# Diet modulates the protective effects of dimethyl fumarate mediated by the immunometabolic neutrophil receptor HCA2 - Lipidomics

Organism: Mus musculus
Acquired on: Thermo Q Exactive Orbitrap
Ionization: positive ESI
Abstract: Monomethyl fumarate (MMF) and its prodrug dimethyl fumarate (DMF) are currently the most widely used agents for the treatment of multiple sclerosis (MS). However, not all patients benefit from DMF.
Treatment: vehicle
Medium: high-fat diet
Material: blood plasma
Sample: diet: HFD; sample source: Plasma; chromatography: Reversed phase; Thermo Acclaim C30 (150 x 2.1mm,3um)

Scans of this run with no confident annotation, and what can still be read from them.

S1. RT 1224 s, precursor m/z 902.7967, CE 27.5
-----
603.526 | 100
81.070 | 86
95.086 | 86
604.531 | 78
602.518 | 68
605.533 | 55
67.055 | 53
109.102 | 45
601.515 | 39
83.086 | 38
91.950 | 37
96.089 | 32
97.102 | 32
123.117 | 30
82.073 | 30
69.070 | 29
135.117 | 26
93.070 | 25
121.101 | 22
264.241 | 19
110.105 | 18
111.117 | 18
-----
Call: Small ions: 135.117 C10H15+, 123.117 C9H15+, 121.101 C9H13+, 111.117 C8H15+, 109.102 C8H13+, 97.102 C7H13+, 95.086 C7H11+, 93.070 C7H9+, 83.086 C6H11+, 81.070 C6H9+, 69.070 C5H9+, 67.055 C5H7+.

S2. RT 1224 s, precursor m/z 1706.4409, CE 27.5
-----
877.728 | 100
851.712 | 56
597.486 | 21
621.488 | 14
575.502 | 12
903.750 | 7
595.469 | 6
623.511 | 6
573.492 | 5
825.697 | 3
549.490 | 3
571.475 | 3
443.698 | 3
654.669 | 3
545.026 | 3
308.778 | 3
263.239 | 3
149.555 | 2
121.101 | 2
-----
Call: Tentative composition C110H193O12+. Another ion of the same compound would help confirm this. Much of the strong signal is not assigned to this ion.

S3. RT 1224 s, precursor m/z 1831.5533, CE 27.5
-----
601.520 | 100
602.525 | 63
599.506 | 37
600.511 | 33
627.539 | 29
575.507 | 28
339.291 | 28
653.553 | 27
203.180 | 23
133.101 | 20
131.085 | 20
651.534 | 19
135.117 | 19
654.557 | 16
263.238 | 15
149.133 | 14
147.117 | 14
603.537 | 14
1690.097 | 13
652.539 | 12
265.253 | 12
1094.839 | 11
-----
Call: Tentative composition C118H208NO12+. Another ion of the same compound would help confirm this. Much of the strong signal is not assigned to this ion.

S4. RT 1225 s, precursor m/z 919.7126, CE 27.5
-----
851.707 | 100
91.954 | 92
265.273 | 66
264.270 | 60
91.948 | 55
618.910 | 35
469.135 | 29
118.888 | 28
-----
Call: The ion is C57H100KO6+. Another ion of the same compound would help confirm this. Much of the strong signal is not assigned to this ion.

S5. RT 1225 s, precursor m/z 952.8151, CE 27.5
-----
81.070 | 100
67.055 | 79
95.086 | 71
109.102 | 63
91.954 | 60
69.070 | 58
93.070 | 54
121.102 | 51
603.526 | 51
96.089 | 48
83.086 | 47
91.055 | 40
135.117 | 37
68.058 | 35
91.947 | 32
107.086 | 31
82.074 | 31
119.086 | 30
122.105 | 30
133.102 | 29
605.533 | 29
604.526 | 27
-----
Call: Small ions: 135.117 C10H15+, 133.102 C10H13+, 121.102 C9H13+, 119.086 C9H11+, 109.102 C8H13+, 107.086 C8H11+, 95.086 C7H11+, 93.070 C7H9+, 91.055 C7H7+, 83.086 C6H11+, 81.070 C6H9+, 69.070 C5H9+, 67.055 C5H7+. Commonly read as 91.055 (benzyl or tropylium), though other structures fit.

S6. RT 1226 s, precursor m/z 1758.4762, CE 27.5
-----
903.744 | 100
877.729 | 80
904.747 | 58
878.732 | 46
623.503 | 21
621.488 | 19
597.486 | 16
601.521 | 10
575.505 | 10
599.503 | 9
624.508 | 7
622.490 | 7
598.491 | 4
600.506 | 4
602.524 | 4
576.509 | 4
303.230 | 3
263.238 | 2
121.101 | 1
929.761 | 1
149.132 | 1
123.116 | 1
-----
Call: The ion is C114H197O12+. Another ion of the same compound would help confirm this. Much of the strong signal is not assigned to this ion.

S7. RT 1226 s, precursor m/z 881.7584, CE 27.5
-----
599.505 | 100 [C39H67O4+]
95.086 | 90 [C7H11+]
81.070 | 85 [C6H9+]
881.758 | 64 [precursor]
109.102 | 58 [C8H13+]
67.055 | 48 [C5H7+]
135.117 | 46 [C10H15+]
339.291 | 41 [C21H39O3+]
121.102 | 40 [C9H13+]
83.086 | 39 [C6H11+]
525.469 | 38 [C36H61O2+]
69.070 | 36 [C5H9+]
543.481 | 35 [C36H63O3+]
97.102 | 35 [C7H13+]
123.117 | 32 [C9H15+]
93.070 | 27 [C7H9+]
261.223 | 25 [C18H29O+]
601.521 | 23 [C39H69O4+]
149.133 | 23 [C11H17+]
107.086 | 23 [C8H11+]
137.133 | 21 [C10H17+]
265.254 | 19 [C18H33O+]
-----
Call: Tentative composition C57H101O6+.

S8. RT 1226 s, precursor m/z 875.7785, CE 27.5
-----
577.513 | 100 [C32H69N2O6+]
578.516 | 87 [C36H68NO4+]
95.086 | 85 [C7H11+]
81.070 | 83 [C6H9+]
576.509 | 58
67.055 | 56 [C5H7+]
109.102 | 52 [C8H13+]
601.511 | 52
602.515 | 47 [C38H68NO4+]
123.117 | 38 [C9H15+]
83.086 | 37 [C6H11+]
96.089 | 34
69.070 | 32 [C5H9+]
91.950 | 32
71.086 | 30 [C5H11+]
82.074 | 28
600.507 | 24
110.105 | 24
97.102 | 22 [C7H13+]
264.241 | 21
85.102 | 19 [C6H13+]
121.102 | 17 [C9H13+]
-----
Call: Tentative composition C54H103N2O6+. Another ion of the same compound would help confirm this.
